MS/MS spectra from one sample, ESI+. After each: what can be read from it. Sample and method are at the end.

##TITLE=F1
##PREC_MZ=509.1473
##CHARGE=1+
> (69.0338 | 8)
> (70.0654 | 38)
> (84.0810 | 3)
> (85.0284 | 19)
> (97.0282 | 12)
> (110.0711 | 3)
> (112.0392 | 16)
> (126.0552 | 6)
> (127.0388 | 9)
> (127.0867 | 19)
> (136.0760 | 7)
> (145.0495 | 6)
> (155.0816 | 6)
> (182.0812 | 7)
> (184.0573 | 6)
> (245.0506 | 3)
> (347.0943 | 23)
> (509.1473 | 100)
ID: Mass differences fit C6H10O5 to 347.0943. Fragments with one fitting formula: 127.0867 C6H11N2O+, 85.0284 C4H5O2+, 70.0654 C4H8N+. Often a marker: 70.0654 (proline immonium); isomers are possible. Retention 0.3 min.

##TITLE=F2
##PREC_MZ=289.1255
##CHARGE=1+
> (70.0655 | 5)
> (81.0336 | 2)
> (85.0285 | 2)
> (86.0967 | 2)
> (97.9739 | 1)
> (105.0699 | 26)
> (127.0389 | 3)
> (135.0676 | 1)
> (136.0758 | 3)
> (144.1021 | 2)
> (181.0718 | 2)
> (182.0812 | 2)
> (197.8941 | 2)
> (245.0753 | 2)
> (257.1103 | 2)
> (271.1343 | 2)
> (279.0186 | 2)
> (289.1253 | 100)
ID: Fragments with one fitting formula: 136.0758 C8H10NO+, 105.0699 C8H9+, 70.0655 C4H8N+. Often a marker: 70.0655 (proline immonium); isomers are possible. Retention 0.6 min.

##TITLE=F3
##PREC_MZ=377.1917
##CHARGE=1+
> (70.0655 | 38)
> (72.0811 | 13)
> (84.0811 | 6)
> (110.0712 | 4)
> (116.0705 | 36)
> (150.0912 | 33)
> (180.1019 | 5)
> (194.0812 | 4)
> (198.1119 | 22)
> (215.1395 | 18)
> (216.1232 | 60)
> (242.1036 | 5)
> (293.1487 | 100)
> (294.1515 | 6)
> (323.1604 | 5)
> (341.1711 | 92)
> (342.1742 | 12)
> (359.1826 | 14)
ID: Mass differences fit 2 H2O to 341.1711, C6H10O5 to 215.1395. Main product ions: 341.1711 C16H25N2O6+, 293.1487 C15H21N2O4+, 216.1232 C10H18NO4+. Ion C16H29N2O8+, likely [M+H]+ of C16H28N2O8; structure open. Likely class: Carboxylic acids and derivatives. Retention 0.6 min.
Chance of each structure for C16H28N2O8 [M+H]+: 9% CC(C)C(NCC(=O)C(O)C(O)C(O)CO)C(=O)N1CCCC1C(=O)O (in silico); 5% CC(C)C(NCC1(O)OC(CO)C(O)C1O)C(=O)N1CCCC1C(=O)O (in silico); 86% other

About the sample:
Organism: Homo sapiens
Instrument: Q Exactive
This injection: extract: 80% methanol; time: 10:00 h; material: saliva
Project: SEED - Saliva Dataset
Keywords: saliva, human, SEED
Repository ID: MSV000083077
